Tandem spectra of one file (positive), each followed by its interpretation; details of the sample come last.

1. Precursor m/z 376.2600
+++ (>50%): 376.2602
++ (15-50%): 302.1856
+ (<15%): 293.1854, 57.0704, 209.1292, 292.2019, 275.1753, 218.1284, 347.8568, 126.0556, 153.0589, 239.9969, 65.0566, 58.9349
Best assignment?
[M+H]+ of C21H33N3O3, probably CC(C)(C)C(=O)Nc1cc(NC(=O)C(C)(C)C)cc(NC(=O)C(C)(C)C)c1. tR 314 s.
Fragment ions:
57.0704 C4H9+ from *C(C)(C)C
126.0556 C6H8NO2+
209.1292 C11H17N2O2+
218.1284 C12H16N3O+
275.1753 C16H23N2O2+ from *c1cc(NC(=O)C(C)(C)C)cc(NC(=O)C(C)(C)C)c1
292.2019 C16H26N3O2+ from *Nc1cc(NC(=O)C(C)(C)C)cc(NC(=O)C(C)(C)C)c1
293.1854 C16H25N2O3+
302.1856 C17H24N3O2+
376.2602 C21H34N3O3+ (precursor)
Possible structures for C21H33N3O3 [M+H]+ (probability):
CC(C)(C)C(=O)Nc1cc(NC(=O)C(C)(C)C)cc(NC(=O)C(C)(C)C)c1, p=75%
something else, p=25%

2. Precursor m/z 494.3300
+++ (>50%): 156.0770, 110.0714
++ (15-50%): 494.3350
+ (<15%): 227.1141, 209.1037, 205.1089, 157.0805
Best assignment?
Fragments with one fitting formula: 156.0770 C6H10N3O2+, 110.0714 C5H8N3+. tR 314 s.

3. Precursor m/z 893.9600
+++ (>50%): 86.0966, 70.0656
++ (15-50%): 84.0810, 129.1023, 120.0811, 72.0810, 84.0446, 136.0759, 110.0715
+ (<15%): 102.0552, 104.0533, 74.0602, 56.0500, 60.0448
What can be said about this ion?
Fragments with one fitting formula: 136.0759 C8H10NO+, 120.0811 C8H10N+, 110.0715 C5H8N3+, 102.0552 C4H8NO2+, 86.0966 C5H12N+, 84.0810 C5H10N+, 84.0446 C4H6NO+, 74.0602 C3H8NO+, 72.0810 C4H10N+, 70.0656 C4H8N+, 56.0500 C3H6N+. tR 327 s.

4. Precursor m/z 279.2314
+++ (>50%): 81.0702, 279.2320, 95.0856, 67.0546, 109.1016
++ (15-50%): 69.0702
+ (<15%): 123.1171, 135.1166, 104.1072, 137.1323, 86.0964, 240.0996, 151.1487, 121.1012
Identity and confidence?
Fragments with one fitting formula: 151.1487 C11H19+, 137.1323 C10H17+, 135.1166 C10H15+, 123.1171 C9H15+, 121.1012 C9H13+, 109.1016 C8H13+, 95.0856 C7H11+, 86.0964 C5H12N+, 81.0702 C6H9+, 69.0702 C5H9+, 67.0546 C5H7+. tR 334 s.

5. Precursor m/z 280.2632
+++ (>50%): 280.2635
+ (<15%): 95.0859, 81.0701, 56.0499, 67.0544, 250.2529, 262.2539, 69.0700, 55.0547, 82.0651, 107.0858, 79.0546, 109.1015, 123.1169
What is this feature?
Tentatively the lipid SPB 18:2;O2 (C18H35NO2, [M+H-H2O]+). tR 323 s.
Fragment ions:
55.0547 C4H7+
56.0499 C3H6N+
67.0544 C5H7+
69.0700 C5H9+
79.0546 C6H7+
81.0701 C6H9+
82.0651 C5H8N+
95.0859 C7H11+
107.0858 C8H11+
109.1015 C8H13+
123.1169 C9H15+
250.2529 C17H32N+
262.2539 C18H32N+
280.2635 C18H34NO+ (precursor)

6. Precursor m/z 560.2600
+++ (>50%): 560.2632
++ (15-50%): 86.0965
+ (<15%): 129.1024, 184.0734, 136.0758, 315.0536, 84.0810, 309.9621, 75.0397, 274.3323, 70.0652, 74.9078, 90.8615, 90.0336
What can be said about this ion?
Formula candidates: C28H38N3O9+ 0.16. Fragments with one fitting formula: 136.0758 C8H10NO+, 90.0336 C6H4N+, 86.0965 C5H12N+, 84.0810 C5H10N+, 70.0652 C4H8N+. tR 307 s.

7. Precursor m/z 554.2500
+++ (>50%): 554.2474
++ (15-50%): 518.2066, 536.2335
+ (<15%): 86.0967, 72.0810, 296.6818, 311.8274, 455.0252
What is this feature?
Fragments with one fitting formula: 86.0967 C5H12N+, 72.0810 C4H10N+. tR 297 s.

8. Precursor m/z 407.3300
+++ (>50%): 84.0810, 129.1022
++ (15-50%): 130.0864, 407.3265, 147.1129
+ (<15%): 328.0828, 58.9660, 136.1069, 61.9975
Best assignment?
Fragments with one fitting formula: 147.1129 C6H15N2O2+, 130.0864 C6H12NO2+, 84.0810 C5H10N+. tR 325 s.

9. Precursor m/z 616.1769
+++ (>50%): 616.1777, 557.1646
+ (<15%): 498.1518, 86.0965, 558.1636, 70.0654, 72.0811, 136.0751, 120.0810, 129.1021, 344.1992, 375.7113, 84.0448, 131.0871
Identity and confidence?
Formula candidates: C28H30N3O13+ 0.29. Fragments with one fitting formula: 86.0965 C5H12N+, 72.0811 C4H10N+, 70.0654 C4H8N+. tR 318 s.

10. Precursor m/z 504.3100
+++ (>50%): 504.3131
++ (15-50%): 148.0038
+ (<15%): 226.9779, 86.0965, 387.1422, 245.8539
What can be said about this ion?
C27H47NNaO4S+; most likely C27H47NO4S as [M+Na]+. No structure assigned. Another ion of the same compound would help confirm this. tR 304 s.
Fragment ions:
86.0965 C5H12N+
504.3131 C27H47NNaO4S+ (precursor)

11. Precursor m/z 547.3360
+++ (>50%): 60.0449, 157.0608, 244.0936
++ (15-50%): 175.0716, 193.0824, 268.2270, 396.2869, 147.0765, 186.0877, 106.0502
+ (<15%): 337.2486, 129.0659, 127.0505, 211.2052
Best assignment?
C25H47N4O9+; most likely C25H46N4O9 as [M+H]+. No structure assigned. This scan alone may not settle the call. tR 327 s.
Fragment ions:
60.0449 C2H6NO+
106.0502 C3H8NO3+
127.0505 C5H7N2O2+
129.0659 C5H9N2O2+
147.0765 C5H11N2O3+
157.0608 C6H9N2O3+
175.0716 C6H11N2O4+
186.0877 C7H12N3O3+
193.0824 C6H13N2O5+
211.2052 C14H27O+
244.0936 C9H14N3O5+
268.2270 C16H30NO2+
337.2486 C19H33N2O3+
396.2869 C21H38N3O4+
Possible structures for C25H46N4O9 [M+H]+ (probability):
CCCCCCCCCCCCCC(=O)NCC(=O)NC(CO)C(=O)NC(CO)C(=O)NC(CO)C(=O)O (in silico), p=11%
something else, p=89%

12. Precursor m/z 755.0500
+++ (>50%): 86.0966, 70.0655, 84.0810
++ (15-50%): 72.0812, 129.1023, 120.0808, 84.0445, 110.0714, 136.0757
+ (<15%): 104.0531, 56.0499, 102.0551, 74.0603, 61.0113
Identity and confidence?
Fragments with one fitting formula: 136.0757 C8H10NO+, 120.0808 C8H10N+, 110.0714 C5H8N3+, 102.0551 C4H8NO2+, 86.0966 C5H12N+, 84.0810 C5H10N+, 84.0445 C4H6NO+, 74.0603 C3H8NO+, 72.0812 C4H10N+, 70.0655 C4H8N+, 56.0499 C3H6N+. tR 317 s.

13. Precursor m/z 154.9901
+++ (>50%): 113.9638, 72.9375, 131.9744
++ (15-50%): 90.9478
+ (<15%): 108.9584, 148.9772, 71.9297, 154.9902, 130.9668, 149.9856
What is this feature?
Likely inorganic or metal-containing ion. tR 316 s.

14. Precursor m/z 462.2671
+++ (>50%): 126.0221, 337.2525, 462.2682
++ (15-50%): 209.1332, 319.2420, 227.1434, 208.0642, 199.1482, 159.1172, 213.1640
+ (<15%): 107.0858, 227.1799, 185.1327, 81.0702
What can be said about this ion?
Best ion formula, uncertain: C26H40NO4S+. tR 316 s.
Fragment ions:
81.0702 C6H9+
107.0858 C8H11+
126.0221 C2H8NO3S+
159.1172 C12H15+
185.1327 C14H17+
199.1482 C15H19+
208.0642 C7H14NO4S+
209.1332 C16H17+
213.1640 C16H21+
227.1434 C16H19O+
227.1799 C17H23+
319.2420 C24H31+
337.2525 C24H33O+
462.2682 C26H40NO4S+ (precursor)

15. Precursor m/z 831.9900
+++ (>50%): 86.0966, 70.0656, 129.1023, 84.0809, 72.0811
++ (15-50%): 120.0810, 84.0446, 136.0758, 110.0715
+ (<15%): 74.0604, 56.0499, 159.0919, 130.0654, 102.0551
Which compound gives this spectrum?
Fragments with one fitting formula: 159.0919 C10H11N2+, 136.0758 C8H10NO+, 130.0654 C9H8N+, 120.0810 C8H10N+, 110.0715 C5H8N3+, 102.0551 C4H8NO2+, 86.0966 C5H12N+, 84.0809 C5H10N+, 84.0446 C4H6NO+, 74.0604 C3H8NO+, 72.0811 C4H10N+, 70.0656 C4H8N+, 56.0499 C3H6N+. tR 312 s.

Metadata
Organism or sample type: Mus musculus
Instrument: Q Exactive
Study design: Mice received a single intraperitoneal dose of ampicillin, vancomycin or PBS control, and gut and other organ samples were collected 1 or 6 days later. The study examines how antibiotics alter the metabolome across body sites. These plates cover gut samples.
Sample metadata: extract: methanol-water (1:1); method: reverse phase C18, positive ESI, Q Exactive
Project: ABX 3D Mouse Plates 1-16
